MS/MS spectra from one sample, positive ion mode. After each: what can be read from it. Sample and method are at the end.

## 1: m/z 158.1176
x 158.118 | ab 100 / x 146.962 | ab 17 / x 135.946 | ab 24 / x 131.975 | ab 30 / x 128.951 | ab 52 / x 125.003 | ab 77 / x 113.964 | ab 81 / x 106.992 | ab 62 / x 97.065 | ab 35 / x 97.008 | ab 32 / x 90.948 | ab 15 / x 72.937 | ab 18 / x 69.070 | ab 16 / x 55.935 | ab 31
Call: Likely formula C8H15NO2 ([M+H]+, ion C8H16NO2+). Much of the strong signal is not assigned to this ion. Retention 2.1 min.

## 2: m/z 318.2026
x 201.124 | ab 18 | annotation C9H17N2O3+ loss of C5H11NO2 / x 187.108 | ab 9 | annotation C8H15N2O3+ loss of C6H13NO2 / x 174.132 | ab 9 / x 173.129 | ab 100 | annotation C8H17N2O2+ loss of C6H11NO3 / x 160.116 | ab 3 / x 159.113 | ab 48 | annotation C7H15N2O2+ loss of C7H13NO3 / x 143.118 | ab 3 / x 128.107 | ab 5 | annotation C7H14NO+ loss of C7H14N2O4 / x 118.086 | ab 5 | annotation C5H12NO2+ / x 114.092 | ab 4 | annotation C6H12NO+ / x 87.055 | ab 13 | annotation C3H7N2O+ / x 86.097 | ab 35 | annotation C5H12N+ / x 72.081 | ab 16 | annotation C4H10N+ / x 60.045 | ab 9 | annotation C2H6NO+
Call: Tentatively Ser-Val-Leu, CC(C)CC(NC(=O)C(NC(=O)C(N)CO)C(C)C)C(=O)O or a related isomer (C14H27N3O5, [M+H]+). Likely class: Carboxylic acids and derivatives. Estimated probability 0.52. Retention 2.1 min.
Chance of each structure for C14H27N3O5 [M+H]+: Ser-Val-Ile, CCC(C)C(NC(=O)C(NC(=O)C(N)CO)C(C)C)C(=O)O 0.20; Ser-Val-Leu, CC(C)CC(NC(=O)C(NC(=O)C(N)CO)C(C)C)C(=O)O 0.15; Ser-Leu-Val, CC(C)CC(NC(=O)C(N)CO)C(=O)NC(C(=O)O)C(C)C 0.07; other 0.58

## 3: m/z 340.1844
x 340.184 | ab 100 | annotation C14H27N3NaO5+ precursor / x 313.104 | ab 6 / x 241.116 | ab 34 | annotation C9H18N2NaO4+ loss of C5H9NO / x 227.100 | ab 8 | annotation C8H16N2NaO4+ loss of C6H11NO / x 223.108 | ab 8 | annotation C11H15N2O3+ loss of C3H12NNaO2 / x 164.071 | ab 6 | annotation C9H10NO2+ loss of C5H17N2NaO3 / x 136.076 | ab 8 | annotation C8H10NO+ / x 128.032 | ab 8 | annotation C3H7NNaO3+ / x 120.081 | ab 11 | annotation C8H10N+ / x 98.096 | ab 7 | annotation C6H12N+ / x 86.096 | ab 17 | annotation C5H12N+ / x 84.081 | ab 11 | annotation C5H10N+ / x 72.081 | ab 14 | annotation C4H10N+ / x 70.066 | ab 15 | annotation C4H8N+
Call: Tentative composition C14H27N3NaO5+. Estimated probability 0.67. Retention 2.1 min.
Chance of each structure for C14H27N3O5 [M+Na]+: Leu-Val-Ser, CC(C)CC(N)C(=O)NC(C(=O)NC(CO)C(=O)O)C(C)C 0.14; Leu-Ser-Val, CC(C)CC(N)C(=O)NC(CO)C(=O)NC(C(=O)O)C(C)C 0.08; Val-Leu-Ser, CC(C)CC(NC(=O)C(N)C(C)C)C(=O)NC(CO)C(=O)O 0.05; Ser-Leu-Val, CC(C)CC(NC(=O)C(N)CO)C(=O)NC(C(=O)O)C(C)C 0.04; CCC(NC(=O)C(N)CC(C)C)C(=O)NC(C(=O)O)C(C)O (in silico) 0.03; other 0.66

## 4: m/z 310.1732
x 310.174 | ab 100 | annotation C13H25N3NaO4+ precursor / x 293.150 | ab 10 / x 211.106 | ab 20 | annotation C8H16N2NaO3+ loss of C5H9NO / x 197.090 | ab 50 | annotation C7H14N2NaO3+ loss of C6H11NO / x 154.084 | ab 11 | annotation C6H13NNaO2+ loss of C7H12N2O2 / x 129.103 | ab 15 | annotation C6H13N2O+ loss of C7H12NNaO3 / x 120.081 | ab 19 | annotation C8H10N+ loss of C5H15N2NaO4 / x 116.071 | ab 8 | annotation C5H10NO2+ loss of C8H15N2NaO2 / x 86.097 | ab 46 | annotation C5H12N+ / x 84.081 | ab 18 | annotation C5H10N+ / x 84.045 | ab 9 | annotation C4H6NO+ / x 74.060 | ab 7 | annotation C3H8NO+ / x 72.081 | ab 14 | annotation C4H10N+ / x 70.065 | ab 17 | annotation C4H8N+
Call: Likely formula C13H25N3O4 ([M+Na]+, ion C13H25N3NaO4+). Estimated probability 0.88. Retention 2.1 min.
Chance of each structure for C13H25N3O4 [M+Na]+: Ile-Gly-Val, CCC(C)C(N)C(=O)NCC(=O)NC(C(=O)O)C(C)C 0.12; other 0.88

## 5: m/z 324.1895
x 324.190 | ab 100 | annotation C14H27N3NaO4+ precursor / x 225.121 | ab 25 | annotation C9H18N2NaO3+ loss of C5H9NO / x 211.105 | ab 30 | annotation C8H16N2NaO3+ loss of C6H11NO / x 164.070 | ab 8 | annotation C9H10NO2+ loss of C5H17N2NaO2 / x 154.084 | ab 12 | annotation C6H13NNaO2+ loss of C8H14N2O2 / x 136.076 | ab 14 | annotation C8H10NO+ loss of C6H17N2NaO3 / x 130.087 | ab 10 | annotation C6H12NO2+ loss of C8H15N2NaO2 / x 129.103 | ab 11 | annotation C6H13N2O+ loss of C8H14NNaO3 / x 120.081 | ab 17 | annotation C8H10N+ / x 86.097 | ab 40 | annotation C5H12N+ / x 84.081 | ab 26 | annotation C5H10N+ / x 72.081 | ab 17 | annotation C4H10N+ / x 70.065 | ab 15 | annotation C4H8N+ / x 56.050 | ab 8 | annotation C3H6N+
Call: Tentative composition C14H27N3NaO4+. Estimated probability 0.50. Retention 2.1 min.

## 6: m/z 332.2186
x 201.124 | ab 21 | annotation C9H17N2O3+ loss of C6H13NO2 / x 188.071 | ab 10 / x 187.144 | ab 44 | annotation C9H19N2O2+ loss of C6H11NO3 / x 173.129 | ab 100 | annotation C8H17N2O2+ loss of C7H13NO3 / x 157.097 | ab 13 | annotation C7H13N2O2+ loss of C8H17NO3 / x 143.118 | ab 20 | annotation C7H15N2O+ loss of C8H15NO4 / x 129.102 | ab 50 | annotation C6H13N2O+ / x 120.081 | ab 21 | annotation C8H10N+ / x 101.071 | ab 16 | annotation C4H9N2O+ / x 86.096 | ab 59 | annotation C5H12N+ / x 84.081 | ab 24 | annotation C5H10N+ / x 74.060 | ab 14 | annotation C3H8NO+ / x 72.081 | ab 37 | annotation C4H10N+ / x 70.065 | ab 20 | annotation C4H8N+
Call: Likely formula C15H29N3O5 ([M+H]+, ion C15H30N3O5+). Estimated probability 0.94. Retention 2.1 min.
Chance of each structure for C15H29N3O5 [M+H]+: Thr-Val-Leu, CC(C)CC(NC(=O)C(NC(=O)C(N)C(C)O)C(C)C)C(=O)O 0.20; Thr-Val-Ile, CCC(C)C(NC(=O)C(NC(=O)C(N)C(C)O)C(C)C)C(=O)O 0.14; other 0.66

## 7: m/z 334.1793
x 185.129 | ab 22 | annotation C9H17N2O2+ loss of C5H11NO2S / x 158.137 | ab 6 / x 157.134 | ab 67 | annotation C8H17N2O+ loss of C6H11NO3S / x 150.059 | ab 25 | annotation C5H12NO2S+ loss of C9H16N2O2 / x 136.076 | ab 6 | annotation C8H10NO+ loss of C6H18N2O3S / x 133.032 | ab 9 | annotation C5H9O2S+ / x 129.102 | ab 11 | annotation C6H13N2O+ / x 120.081 | ab 19 | annotation C8H10N+ / x 104.053 | ab 9 | annotation C4H10NS+ / x 87.100 | ab 6 / x 86.097 | ab 100 | annotation C5H12N+ / x 84.081 | ab 11 | annotation C5H10N+ / x 72.081 | ab 15 | annotation C4H10N+ / x 70.065 | ab 23 | annotation C4H8N+
Call: Tentatively Ala-Leu-Met, CSCCC(NC(=O)C(CC(C)C)NC(=O)C(C)N)C(=O)O or a related isomer (C14H27N3O4S, [M+H]+). Estimated probability 0.51. Retention 2.2 min.
Chance of each structure for C14H27N3O4S [M+H]+: Ala-Leu-Met, CSCCC(NC(=O)C(CC(C)C)NC(=O)C(C)N)C(=O)O 0.20; Ala-Ile-Met, CCC(C)C(NC(=O)C(C)N)C(=O)NC(CCSC)C(=O)O 0.12; other 0.68

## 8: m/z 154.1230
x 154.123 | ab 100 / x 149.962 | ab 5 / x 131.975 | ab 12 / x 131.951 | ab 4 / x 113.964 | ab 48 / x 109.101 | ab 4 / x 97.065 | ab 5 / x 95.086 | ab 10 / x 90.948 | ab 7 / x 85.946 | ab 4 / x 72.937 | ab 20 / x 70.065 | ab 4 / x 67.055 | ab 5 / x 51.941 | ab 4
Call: Likely inorganic or metal-containing ion. Estimated probability 0.80. Retention 2.2 min.

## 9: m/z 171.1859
x 171.186 | ab 12 | annotation C10H23N2+ precursor / x 150.014 | ab 11 / x 148.977 | ab 33 / x 144.081 | ab 16 / x 142.147 | ab 69 / x 130.967 | ab 24 / x 125.096 | ab 18 / x 113.107 | ab 19 | annotation C6H13N2+ loss of C4H10 / x 111.081 | ab 18 / x 100.112 | ab 100 | annotation C6H14N+ loss of C4H9N / x 89.071 | ab 15 / x 86.097 | ab 11 | annotation C5H12N+ loss of C5H11N / x 83.086 | ab 11 | annotation C6H11+ loss of C4H12N2 / x 72.081 | ab 16 | annotation C4H10N+ loss of C6H13N
Call: Likely formula C10H22N2 ([M+H]+, ion C10H23N2+). Estimated probability 0.84. Retention 2.2 min.

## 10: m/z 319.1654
x 319.165 | ab 100 | annotation C17H23N2O4+ precursor / x 219.113 | ab 20 | annotation C12H15N2O2+ loss of C5H8O2 / x 173.129 | ab 5 | annotation C8H17N2O2+ loss of C9H6O2 / x 171.113 | ab 5 | annotation C8H15N2O2+ loss of C9H8O2 / x 150.059 | ab 10 / x 143.118 | ab 30 | annotation C7H15N2O+ loss of C10H8O3 / x 132.102 | ab 5 | annotation C6H14NO2+ loss of C11H9NO2 / x 120.081 | ab 6 | annotation C8H10N+ loss of C9H13NO4 / x 113.071 | ab 8 | annotation C5H9N2O+ / x 104.053 | ab 4 / x 86.097 | ab 27 | annotation C5H12N+ / x 84.081 | ab 6 | annotation C5H10N+ / x 72.081 | ab 8 | annotation C4H10N+ / x 70.065 | ab 6 | annotation C4H8N+
Call: Likely formula C17H22N2O4 ([M+H]+, ion C17H23N2O4+). A better scan would help confirm this. Estimated probability 0.71. Retention 2.2 min.

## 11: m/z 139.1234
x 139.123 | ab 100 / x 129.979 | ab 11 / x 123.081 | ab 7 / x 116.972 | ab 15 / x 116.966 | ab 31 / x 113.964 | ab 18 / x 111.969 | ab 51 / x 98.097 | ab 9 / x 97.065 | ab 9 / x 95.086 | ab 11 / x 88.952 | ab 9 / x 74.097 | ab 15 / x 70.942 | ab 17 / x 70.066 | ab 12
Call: Tentative composition C8H15N2+. This spectrum alone may not be enough to confirm it. Retention 2.2 min.

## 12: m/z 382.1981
x 201.124 | ab 18 | annotation C9H17N2O3+ loss of C9H11NO3 / x 182.082 | ab 11 | annotation C9H12NO3+ / x 174.132 | ab 8 / x 173.129 | ab 100 | annotation C8H17N2O2+ / x 165.055 | ab 9 | annotation C9H9O3+ / x 136.076 | ab 14 | annotation C8H10NO+ / x 129.102 | ab 6 | annotation C6H13N2O+ / x 110.072 | ab 4 / x 87.055 | ab 9 | annotation C3H7N2O+ / x 86.097 | ab 38 | annotation C5H12N+ / x 84.081 | ab 10 | annotation C5H10N+ / x 72.081 | ab 7 | annotation C4H10N+ / x 70.065 | ab 9 | annotation C4H8N+ / x 60.045 | ab 4 | annotation C2H6NO+
Call: Likely formula C18H27N3O6 ([M+H]+, ion C18H28N3O6+). Likely class: Polypeptides. Estimated probability 0.99. Retention 2.2 min.
Chance of each structure for C18H27N3O6 [M+H]+: Ser-Leu-Tyr, CC(C)CC(NC(=O)C(N)CO)C(=O)NC(Cc1ccc(O)cc1)C(=O)O 0.30; Ser-Ile-Tyr, CCC(C)C(NC(=O)C(N)CO)C(=O)NC(Cc1ccc(O)cc1)C(=O)O 0.12; other 0.58

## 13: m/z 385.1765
x 385.176 | ab 100 | annotation C21H25N2O5+ precursor / x 324.147 | ab 16 | annotation C19H20N2O3+• / x 307.144 | ab 5 | annotation C19H19N2O2+ loss of C2H6O3 / x 285.123 | ab 6 | annotation C16H17N2O3+ loss of C5H8O2 / x 152.070 | ab 6 | annotation C8H10NO2+ / x 136.076 | ab 10 | annotation C8H10NO+ / x 129.102 | ab 15 | annotation C6H13N2O+ / x 116.071 | ab 8 | annotation C5H10NO2+ / x 86.097 | ab 20 | annotation C5H12N+ / x 84.081 | ab 16 | annotation C5H10N+ / x 84.045 | ab 7 | annotation C4H6NO+ / x 72.081 | ab 33 | annotation C4H10N+ / x 70.065 | ab 19 | annotation C4H8N+ / x 55.055 | ab 8 | annotation C4H7+
Call: Likely formula C21H24N2O5 ([M+H]+, ion C21H25N2O5+). A better scan would help confirm this. Estimated probability 0.72. Retention 2.2 min.
Chance of each structure for C21H21NO5 [M+NH4]+: (4-oxo-3-phenoxychromen-7-yl) 2-amino-3-methylpentanoate, CCC(C)C(N)C(=O)Oc1ccc2c(=O)c(Oc3ccccc3)coc2c1 0.11; other 0.89

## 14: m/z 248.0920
x 248.092 | ab 11 | annotation C13H14NO4+ precursor / x 224.928 | ab 12 / x 203.091 | ab 12 / x 202.087 | ab 100 | annotation C12H12NO2+ loss of CH2O2 / x 174.092 | ab 10 | annotation C11H12NO+ loss of C2H2O3 / x 124.087 | ab 10 / x 107.049 | ab 24 | annotation C7H7O+ loss of C6H7NO3 / x 106.087 | ab 8 / x 104.053 | ab 28 / x 96.044 | ab 6 | annotation C5H6NO+ loss of C8H8O3 / x 87.100 | ab 7 / x 86.097 | ab 20 / x 70.066 | ab 5 | annotation C4H8N+ loss of C9H6O4 / x 56.050 | ab 10 | annotation C3H6N+ loss of C10H8O4
Call: Tentative composition C13H14NO4+. Estimated probability 0.78. Retention 2.3 min.

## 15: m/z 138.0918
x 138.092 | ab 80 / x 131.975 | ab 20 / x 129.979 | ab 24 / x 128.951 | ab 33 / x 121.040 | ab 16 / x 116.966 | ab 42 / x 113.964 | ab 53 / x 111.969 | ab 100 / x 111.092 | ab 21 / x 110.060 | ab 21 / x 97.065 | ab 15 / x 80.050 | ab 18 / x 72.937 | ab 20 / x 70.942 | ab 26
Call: Tentative composition C8H12NO+. A better scan would help confirm this. Much of the strong signal is not assigned to this ion. Retention 2.3 min.

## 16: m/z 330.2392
x 233.150 | ab 7 | annotation C10H21N2O4+ loss of C6H11N / x 213.160 | ab 17 | annotation C11H21N2O2+ loss of C5H11NO2 / x 201.124 | ab 12 | annotation C9H17N2O3+ loss of C7H15NO / x 187.144 | ab 9 | annotation C9H19N2O2+ loss of C7H13NO2 / x 186.169 | ab 6 / x 185.165 | ab 54 | annotation C10H21N2O+ loss of C6H11NO3 / x 173.129 | ab 13 | annotation C8H17N2O2+ loss of C8H15NO2 / x 129.103 | ab 7 | annotation C6H13N2O+ / x 128.108 | ab 7 | annotation C7H14NO+ / x 86.097 | ab 100 | annotation C5H12N+ / x 84.081 | ab 7 | annotation C5H10N+ / x 74.060 | ab 8 | annotation C3H8NO+ / x 72.081 | ab 53 | annotation C4H10N+ / x 70.066 | ab 7 | annotation C4H8N+
Call: Likely formula C16H31N3O4 ([M+H]+, ion C16H32N3O4+). Estimated probability 0.96. Retention 2.3 min.
Chance of each structure for C16H31N3O4 [M+H]+: Leu-Val-Val, CC(C)CC(N)C(=O)NC(C(=O)NC(C(=O)O)C(C)C)C(C)C 0.11; Ile-Val-Val, CCC(C)C(N)C(=O)NC(C(=O)NC(C(=O)O)C(C)C)C(C)C 0.05; Val-Ile-Val, CCC(C)C(NC(=O)C(N)C(C)C)C(=O)NC(C(=O)O)C(C)C 0.05; Val-Leu-Val, CC(C)CC(NC(=O)C(N)C(C)C)C(=O)NC(C(=O)O)C(C)C 0.03; other 0.76

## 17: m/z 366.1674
x 229.119 | ab 10 | annotation C10H17N2O4+ loss of C7H7NO2 / x 185.129 | ab 26 | annotation C9H17N2O2+ loss of C8H7NO4 / x 182.082 | ab 83 | annotation C9H12NO3+ loss of C8H12N2O3 / x 168.066 | ab 9 | annotation C8H10NO3+ loss of C9H14N2O3 / x 165.055 | ab 10 | annotation C9H9O3+ / x 157.134 | ab 79 | annotation C8H17N2O+ / x 136.076 | ab 18 | annotation C8H10NO+ / x 129.102 | ab 12 | annotation C6H13N2O+ / x 120.081 | ab 9 | annotation C8H10N+ / x 120.045 | ab 100 | annotation C7H6NO+ / x 86.097 | ab 73 | annotation C5H12N+ / x 84.081 | ab 11 | annotation C5H10N+ / x 72.081 | ab 17 | annotation C4H10N+ / x 70.065 | ab 9 | annotation C4H8N+
Call: Likely formula C17H23N3O6 ([M+H]+, ion C17H24N3O6+). Estimated probability 0.90. Retention 2.3 min.

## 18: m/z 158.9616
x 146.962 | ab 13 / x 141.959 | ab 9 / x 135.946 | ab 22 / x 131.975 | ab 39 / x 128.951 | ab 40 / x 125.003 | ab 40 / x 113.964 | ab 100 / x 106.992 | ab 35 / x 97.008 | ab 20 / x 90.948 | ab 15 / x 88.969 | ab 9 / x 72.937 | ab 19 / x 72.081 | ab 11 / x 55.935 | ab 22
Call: Likely inorganic or metal-containing ion. Estimated probability 0.80. Retention 2.3 min.

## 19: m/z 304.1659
x 304.167 | ab 5 | annotation C16H22N3O3+ precursor / x 288.143 | ab 9 / x 287.139 | ab 57 | annotation C16H19N2O3+ loss of NH3 / x 259.144 | ab 7 | annotation C15H19N2O2+ loss of CH3NO / x 188.071 | ab 6 | annotation C11H10NO2+ loss of C5H12N2O / x 170.060 | ab 21 | annotation C11H8NO+ loss of C5H14N2O2 / x 160.095 | ab 11 / x 159.092 | ab 100 | annotation C10H11N2+ loss of C6H11NO3 / x 144.081 | ab 41 | annotation C10H10N+ loss of C6H12N2O3 / x 132.081 | ab 26 | annotation C9H10N+ loss of C7H12N2O3 / x 130.065 | ab 20 | annotation C9H8N+ loss of C7H14N2O3 / x 116.071 | ab 8 | annotation C5H10NO2+ loss of C11H12N2O / x 86.097 | ab 8 | annotation C5H12N+ / x 72.081 | ab 18 | annotation C4H10N+
Call: [M+H]+ of C16H21N3O3; probably tryptophylvaline, CC(C)C(NC(=O)C(N)Cc1c[nH]c2ccccc12)C(=O)O or a near isomer. Likely class: Carboxylic acids and derivatives. Estimated probability 0.73. Retention 2.3 min.
Chance of each structure for C16H21N3O3 [M+H]+: tryptophylvaline, CC(C)C(NC(=O)C(N)Cc1c[nH]c2ccccc12)C(=O)O 0.73; other 0.27

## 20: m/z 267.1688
x 267.168 | ab 100 | annotation C12H24N2NaO3+ precursor / x 222.113 | ab 6 / x 186.946 | ab 6 / x 162.843 | ab 6 / x 156.116 | ab 6 / x 154.084 | ab 24 | annotation C6H13NNaO2+ loss of C6H11NO / x 136.076 | ab 33 | annotation C8H10NO+ loss of C4H14NNaO2 / x 131.975 | ab 8 / x 129.103 | ab 14 | annotation C6H13N2O+ loss of C6H11NaO2 / x 122.060 | ab 7 | annotation C7H8NO+ loss of C5H16NNaO2 / x 120.081 | ab 15 | annotation C8H10N+ loss of C4H14NNaO3 / x 86.097 | ab 17 | annotation C5H12N+ loss of C7H12NNaO3 / x 72.081 | ab 8 | annotation C4H10N+ loss of C8H14NNaO3 / x 70.065 | ab 11 | annotation C4H8N+ loss of C8H16NNaO3
Call: Tentative composition C12H24N2NaO3+. Likely class: Carboxylic acids and derivatives. Another ion of the same compound would help confirm this. Estimated probability 0.87. Retention 2.3 min.

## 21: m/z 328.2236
x 328.224 | ab 9 | annotation C16H30N3O4+ precursor / x 229.154 | ab 8 | annotation C11H21N2O3+ loss of C5H9NO / x 216.143 | ab 11 / x 215.139 | ab 61 | annotation C10H19N2O3+ loss of C6H11NO / x 211.144 | ab 10 | annotation C11H19N2O2+ loss of C5H11NO2 / x 197.129 | ab 9 | annotation C10H17N2O2+ loss of C6H13NO2 / x 183.150 | ab 18 | annotation C10H19N2O+ loss of C6H11NO3 / x 169.134 | ab 16 | annotation C9H17N2O+ loss of C7H13NO3 / x 129.102 | ab 10 | annotation C6H13N2O+ loss of C10H17NO3 / x 120.081 | ab 14 | annotation C8H10N+ / x 86.097 | ab 42 | annotation C5H12N+ / x 84.081 | ab 7 | annotation C5H10N+ / x 72.081 | ab 23 | annotation C4H10N+ / x 70.065 | ab 100 | annotation C4H8N+
Call: Tentatively CCC(C)C(NC(=O)C1CCCN1C(=O)C(N)C(C)C)C(=O)O or a related isomer (C16H29N3O4, [M+H]+). Estimated probability 0.52. Retention 2.3 min.
Chance of each structure for C16H29N3O4 [M+H]+: Ile-Pro-Val, CCC(C)C(N)C(=O)N1CCCC1C(=O)NC(C(=O)O)C(C)C 0.28; Leu-Pro-Val, CC(C)CC(N)C(=O)N1CCCC1C(=O)NC(C(=O)O)C(C)C 0.10; CCC(C)C(NC(=O)C1CCCN1C(=O)C(N)C(C)C)C(=O)O 0.03; other 0.59

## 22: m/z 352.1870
x 207.113 | ab 14 | annotation C11H15N2O2+ loss of C6H11NO3 / x 194.101 | ab 11 / x 193.098 | ab 81 | annotation C10H13N2O2+ loss of C7H13NO3 / x 137.079 | ab 12 / x 136.076 | ab 100 | annotation C8H10NO+ / x 132.102 | ab 13 | annotation C6H14NO2+ / x 130.087 | ab 10 | annotation C6H12NO2+ / x 129.103 | ab 17 | annotation C6H13N2O+ / x 120.081 | ab 24 | annotation C8H10N+ / x 116.071 | ab 11 | annotation C5H10NO2+ / x 86.097 | ab 78 | annotation C5H12N+ / x 84.081 | ab 28 | annotation C5H10N+ / x 72.081 | ab 23 | annotation C4H10N+ / x 70.065 | ab 24 | annotation C4H8N+
Call: Tentatively Gly-Tyr-Ile, CCC(C)C(NC(=O)C(Cc1ccc(O)cc1)NC(=O)CN)C(=O)O or a related isomer (C17H25N3O5, [M+H]+). Estimated probability 0.52. Retention 2.3 min.
Chance of each structure for C17H25N3O5 [M+H]+: Gly-Tyr-Ile, CCC(C)C(NC(=O)C(Cc1ccc(O)cc1)NC(=O)CN)C(=O)O 0.08; Gly-Tyr-Leu, CC(C)CC(NC(=O)C(Cc1ccc(O)cc1)NC(=O)CN)C(=O)O 0.05; Gly-Leu-Tyr, CC(C)CC(NC(=O)CN)C(=O)NC(Cc1ccc(O)cc1)C(=O)O 0.04; other 0.83

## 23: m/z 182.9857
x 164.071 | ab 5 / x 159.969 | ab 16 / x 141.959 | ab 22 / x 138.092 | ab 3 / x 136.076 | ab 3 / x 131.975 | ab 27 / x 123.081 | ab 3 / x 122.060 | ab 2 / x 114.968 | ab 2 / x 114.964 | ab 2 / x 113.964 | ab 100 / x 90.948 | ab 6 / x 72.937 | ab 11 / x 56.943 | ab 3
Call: Likely inorganic or metal-containing ion. Estimated probability 0.80. Retention 2.3 min.

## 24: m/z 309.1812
x 309.181 | ab 100 | annotation C16H25N2O4+ precursor / x 251.091 | ab 8 / x 209.129 | ab 21 | annotation C11H17N2O2+ loss of C5H8O2 / x 193.098 | ab 2 | annotation C10H13N2O2+ loss of C6H12O2 / x 173.052 | ab 2 / x 142.050 | ab 4 | annotation C6H8NO3+ loss of C10H17NO / x 129.102 | ab 3 | annotation C6H13N2O+ loss of C10H12O3 / x 120.081 | ab 2 | annotation C8H10N+ loss of C8H15NO4 / x 116.071 | ab 9 | annotation C5H10NO2+ loss of C11H15NO2 / x 101.060 | ab 7 | annotation C5H9O2+ / x 86.097 | ab 5 | annotation C5H12N+ / x 84.081 | ab 3 | annotation C5H10N+ / x 70.065 | ab 8 | annotation C4H8N+ / x 55.055 | ab 5 | annotation C4H7+
Call: Tentative composition C16H25N2O4+. Estimated probability 0.53. Retention 2.3 min.

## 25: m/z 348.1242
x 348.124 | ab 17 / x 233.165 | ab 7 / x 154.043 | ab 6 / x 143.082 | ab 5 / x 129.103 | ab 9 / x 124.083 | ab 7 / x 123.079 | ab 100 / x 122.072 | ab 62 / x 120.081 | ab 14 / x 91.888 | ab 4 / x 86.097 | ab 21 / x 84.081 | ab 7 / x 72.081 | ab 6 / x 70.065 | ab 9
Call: Small ions: 143.082 C6H11N2O2+, 129.103 C6H13N2O+, 122.072 C6H8N3+, 120.081 C8H10N+, 86.097 C5H12N+, 84.081 C5H10N+, 72.081 C4H10N+, 70.065 C4H8N+. Often a marker: 86.097 (leucine or isoleucine immonium); isomers are possible. Candidate ion formulas, none certain: C15H24Cl2N3O2+ 0.16. Retention 2.3 min.

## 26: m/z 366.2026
x 235.108 | ab 11 | annotation C12H15N2O3+ loss of C6H13NO2 / x 221.128 | ab 37 | annotation C12H17N2O2+ loss of C6H11NO3 / x 208.117 | ab 11 / x 207.113 | ab 73 | annotation C11H15N2O2+ loss of C7H13NO3 / x 157.134 | ab 30 | annotation C8H17N2O+ / x 137.079 | ab 9 / x 136.076 | ab 100 | annotation C8H10NO+ / x 132.102 | ab 10 | annotation C6H14NO2+ / x 129.103 | ab 11 | annotation C6H13N2O+ / x 120.081 | ab 28 | annotation C8H10N+ / x 86.097 | ab 72 | annotation C5H12N+ / x 84.081 | ab 20 | annotation C5H10N+ / x 72.081 | ab 25 | annotation C4H10N+ / x 70.065 | ab 21 | annotation C4H8N+
Call: Tentatively Ala-Tyr-Ile, CCC(C)C(NC(=O)C(Cc1ccc(O)cc1)NC(=O)C(C)N)C(=O)O or a related isomer (C18H27N3O5, [M+H]+). Estimated probability 0.52. Retention 2.3 min.

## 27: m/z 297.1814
x 297.181 | ab 100 | annotation C15H25N2O4+ precursor / x 281.161 | ab 3 / x 181.106 | ab 3 / x 180.102 | ab 27 | annotation C10H14NO2+ loss of C5H11NO2 / x 129.102 | ab 4 | annotation C6H13N2O+ loss of C9H12O3 / x 120.081 | ab 6 | annotation C8H10N+ loss of C7H15NO4 / x 116.071 | ab 2 | annotation C5H10NO2+ loss of C10H15NO2 / x 104.053 | ab 5 / x 86.097 | ab 8 | annotation C5H12N+ / x 84.081 | ab 4 | annotation C5H10N+ / x 80.050 | ab 2 | annotation C5H6N+ / x 72.081 | ab 4 | annotation C4H10N+ / x 70.065 | ab 5 | annotation C4H8N+ / x 56.050 | ab 2 | annotation C3H6N+
Call: Tentative composition C15H25N2O4+. Estimated probability 0.51. Retention 2.4 min.

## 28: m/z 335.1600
x 335.160 | ab 100 | annotation C17H23N2O5+ precursor / x 236.112 | ab 4 / x 235.108 | ab 36 | annotation C12H15N2O3+ loss of C5H8O2 / x 219.113 | ab 9 | annotation C12H15N2O2+ loss of C5H8O3 / x 191.118 | ab 42 | annotation C11H15N2O+ loss of C6H8O4 / x 129.102 | ab 7 | annotation C6H13N2O+ / x 121.084 | ab 5 / x 120.081 | ab 68 | annotation C8H10N+ / x 116.071 | ab 4 | annotation C5H10NO2+ / x 86.097 | ab 18 | annotation C5H12N+ / x 84.081 | ab 7 | annotation C5H10N+ / x 72.081 | ab 13 | annotation C4H10N+ / x 70.065 | ab 14 | annotation C4H8N+ / x 55.055 | ab 7 | annotation C4H7+
Call: Tentative composition C17H23N2O5+. Likely class: Carboxylic acids and derivatives. Estimated probability 0.86. Retention 2.4 min.

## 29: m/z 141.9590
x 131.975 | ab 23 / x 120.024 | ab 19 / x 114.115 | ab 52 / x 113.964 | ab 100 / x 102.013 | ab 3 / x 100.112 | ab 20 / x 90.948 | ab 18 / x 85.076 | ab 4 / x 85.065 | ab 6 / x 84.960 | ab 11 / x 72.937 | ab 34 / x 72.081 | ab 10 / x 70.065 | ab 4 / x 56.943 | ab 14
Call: Likely inorganic or metal-containing ion. Estimated probability 0.80. Retention 2.4 min.

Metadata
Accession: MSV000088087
